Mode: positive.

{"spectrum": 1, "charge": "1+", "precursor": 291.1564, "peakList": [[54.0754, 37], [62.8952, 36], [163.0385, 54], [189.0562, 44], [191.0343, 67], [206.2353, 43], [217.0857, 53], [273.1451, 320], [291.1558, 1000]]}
Ion formula probably C15H24NaO4+. Retention time: 3.5 min.

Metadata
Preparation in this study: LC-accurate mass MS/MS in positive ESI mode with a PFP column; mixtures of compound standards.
This injection: method: positive ESI, PFP column; material: mixture of reference compounds (metabolites and exposome chemicals); run type: standard
Study: 2022 CASMI Contest - Raw Data
Repository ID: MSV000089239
